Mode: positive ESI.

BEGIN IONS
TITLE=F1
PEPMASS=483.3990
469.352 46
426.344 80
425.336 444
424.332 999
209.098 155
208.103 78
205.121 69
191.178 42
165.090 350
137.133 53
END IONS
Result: Ion formula probably C31H51N2O2+. Another ion of the same compound would help confirm this. Retention time: 861 s.

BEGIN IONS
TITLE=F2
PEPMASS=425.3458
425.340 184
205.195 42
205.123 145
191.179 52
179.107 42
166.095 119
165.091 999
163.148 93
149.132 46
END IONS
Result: Tentatively alpha-Tocotrienol, CC(C)=CCCC(C)=CCCC(C)=CCCC1(C)CCc2c(C)c(O)c(C)c(C)c2O1 or a related isomer (C29H44O2, [M+H]+). Likely class: Prenol lipids. Retention time: 859 s.
Structure candidates for C29H44O2 [M+H]+, most likely first: alpha-Tocotrienol, CC(C)=CCCC(C)=CCCC(C)=CCCC1(C)CCc2c(C)c(O)c(C)c(C)c2O1 (37%); C=C(CCC=C(C)CCC=C(C)CCC=C(C)C)CCc1c(C)c(O)c(C)c(C)c1O (8%); COc1cc2c(c(C)c1C)OC(C)(CCC=C(C)CCC=C(C)CCC=C(C)C)CC2 (4%); none of these (51%)

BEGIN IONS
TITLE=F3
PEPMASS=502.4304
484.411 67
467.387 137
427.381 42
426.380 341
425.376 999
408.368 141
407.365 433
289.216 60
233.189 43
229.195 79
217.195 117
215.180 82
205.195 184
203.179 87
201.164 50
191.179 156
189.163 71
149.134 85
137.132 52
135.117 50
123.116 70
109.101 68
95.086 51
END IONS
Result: Ion C32H56NO3+, likely [M+NH4]+ of C32H52O3; structure open. A better scan would help confirm this. Retention time: 862 s.

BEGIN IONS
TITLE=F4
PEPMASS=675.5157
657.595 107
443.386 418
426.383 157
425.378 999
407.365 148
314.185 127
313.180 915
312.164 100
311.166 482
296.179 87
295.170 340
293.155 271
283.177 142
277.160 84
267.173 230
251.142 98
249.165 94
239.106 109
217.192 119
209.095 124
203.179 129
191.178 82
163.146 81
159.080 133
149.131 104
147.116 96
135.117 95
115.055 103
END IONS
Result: Candidate ion formulas, none certain: C41H71O7+ (90% of fragment height). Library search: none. Retention time: 876 s.

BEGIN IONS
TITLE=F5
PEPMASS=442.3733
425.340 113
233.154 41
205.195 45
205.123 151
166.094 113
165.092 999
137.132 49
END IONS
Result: Tentatively alpha-Tocotrienol, CC(C)=CCCC(C)=CCCC(C)=CCCC1(C)CCc2c(C)c(O)c(C)c(C)c2O1 or a related isomer (C29H44O2, [M+NH4]+). Likely class: Prenol lipids. Retention time: 864 s.
Structure candidates for C29H44O2 [M+NH4]+, most likely first: alpha-Tocotrienol, CC(C)=CCCC(C)=CCCC(C)=CCCC1(C)CCc2c(C)c(O)c(C)c(C)c2O1 (48%); COc1cc2c(c(C)c1C)OC(C)(CCC=C(C)CCC=C(C)CCC=C(C)C)CC2 (3%); none of these (49%)

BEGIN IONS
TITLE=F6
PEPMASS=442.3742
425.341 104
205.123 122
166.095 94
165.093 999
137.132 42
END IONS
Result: Composition C29H48NO2+; not identified further. Some main peaks are unassigned, so the spectrum may be mixed. Retention time: 862 s.

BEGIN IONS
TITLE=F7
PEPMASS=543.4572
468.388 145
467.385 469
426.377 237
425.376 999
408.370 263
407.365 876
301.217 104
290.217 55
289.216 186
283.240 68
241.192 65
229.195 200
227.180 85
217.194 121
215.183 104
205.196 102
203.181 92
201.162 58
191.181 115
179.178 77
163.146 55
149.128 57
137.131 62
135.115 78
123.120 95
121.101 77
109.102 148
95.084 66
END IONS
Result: Ion formula probably C34H59N2O3+. Another ion of the same compound would help confirm this. Retention time: 865 s.

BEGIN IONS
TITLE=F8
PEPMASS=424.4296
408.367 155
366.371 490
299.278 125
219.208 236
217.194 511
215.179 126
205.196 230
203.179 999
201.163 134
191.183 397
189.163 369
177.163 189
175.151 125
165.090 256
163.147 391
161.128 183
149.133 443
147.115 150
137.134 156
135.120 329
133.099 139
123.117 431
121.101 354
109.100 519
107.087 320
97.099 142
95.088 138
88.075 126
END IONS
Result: Small ions: 149.133 C11H17+, 123.117 C9H15+, 107.087 C8H11+. Formula: undetermined. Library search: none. Retention time: 872 s.

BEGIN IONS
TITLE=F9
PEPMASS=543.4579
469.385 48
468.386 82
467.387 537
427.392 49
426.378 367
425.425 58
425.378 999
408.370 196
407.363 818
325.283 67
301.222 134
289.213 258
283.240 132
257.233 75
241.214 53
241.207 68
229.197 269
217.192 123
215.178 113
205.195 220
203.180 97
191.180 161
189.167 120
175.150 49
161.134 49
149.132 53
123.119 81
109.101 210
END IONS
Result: Ion formula probably C34H59N2O3+. Another ion of the same compound would help confirm this. Retention time: 866 s.

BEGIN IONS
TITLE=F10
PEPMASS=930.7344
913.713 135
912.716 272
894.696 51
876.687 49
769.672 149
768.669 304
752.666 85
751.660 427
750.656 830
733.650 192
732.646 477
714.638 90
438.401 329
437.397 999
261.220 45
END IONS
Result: Neutral losses: NH3 to 913.713, H2O to 912.716. Formula: undetermined. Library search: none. Retention time: 881 s.

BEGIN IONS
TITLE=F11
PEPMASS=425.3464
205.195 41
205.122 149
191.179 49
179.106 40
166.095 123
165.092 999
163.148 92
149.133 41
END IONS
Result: Tentatively alpha-Tocotrienol, CC(C)=CCCC(C)=CCCC(C)=CCCC1(C)CCc2c(C)c(O)c(C)c(C)c2O1 or a related isomer (C29H44O2, [M+H]+). Likely class: Prenol lipids. Retention time: 860 s.
Structure candidates for C29H44O2 [M+H]+, most likely first: alpha-Tocotrienol, CC(C)=CCCC(C)=CCCC(C)=CCCC1(C)CCc2c(C)c(O)c(C)c(C)c2O1 (37%); C=C(CCC=C(C)CCC=C(C)CCC=C(C)C)CCc1c(C)c(O)c(C)c(C)c1O (8%); COc1cc2c(c(C)c1C)OC(C)(CCC=C(C)CCC=C(C)CCC=C(C)C)CC2 (4%); none of these (51%)

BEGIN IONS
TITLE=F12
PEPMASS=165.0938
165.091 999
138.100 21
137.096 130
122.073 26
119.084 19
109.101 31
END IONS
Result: Ion C10H13O2+, likely [M+H]+ of C10H12O2; structure open. Retention time: 862 s.

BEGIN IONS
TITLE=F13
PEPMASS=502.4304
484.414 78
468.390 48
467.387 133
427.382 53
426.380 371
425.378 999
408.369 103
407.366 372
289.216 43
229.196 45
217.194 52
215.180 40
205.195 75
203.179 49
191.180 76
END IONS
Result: Ion C32H56NO3+, likely [M+NH4]+ of C32H52O3; structure open. A better scan would help confirm this. Retention time: 863 s.

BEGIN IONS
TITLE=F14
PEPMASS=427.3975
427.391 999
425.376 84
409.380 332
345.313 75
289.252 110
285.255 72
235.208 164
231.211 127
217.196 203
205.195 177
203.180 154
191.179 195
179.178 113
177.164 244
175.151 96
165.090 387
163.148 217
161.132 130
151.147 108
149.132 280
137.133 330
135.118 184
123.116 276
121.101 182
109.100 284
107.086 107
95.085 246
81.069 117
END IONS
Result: Ion C30H51O+, likely [M+H]+ of C30H50O; structure open. Likely class: Prenol lipids. Retention time: 868 s.

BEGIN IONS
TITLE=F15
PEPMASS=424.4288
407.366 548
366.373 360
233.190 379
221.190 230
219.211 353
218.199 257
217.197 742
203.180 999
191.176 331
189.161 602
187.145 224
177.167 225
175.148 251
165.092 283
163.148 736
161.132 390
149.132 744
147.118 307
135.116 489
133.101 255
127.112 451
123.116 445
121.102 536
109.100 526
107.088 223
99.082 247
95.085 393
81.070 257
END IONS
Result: Small ions: 163.148 C12H19+, 121.102 C9H13+, 81.070 C6H9+. Formula: undetermined. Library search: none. Retention time: 873 s.

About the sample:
Sample origin: Euphorbia abdelkuri
MS platform: Maxis II q-TOF
Preparation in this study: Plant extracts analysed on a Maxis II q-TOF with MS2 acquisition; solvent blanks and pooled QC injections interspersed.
Dataset: Various plant parts
Keywords: Euphorbia, LC-MS
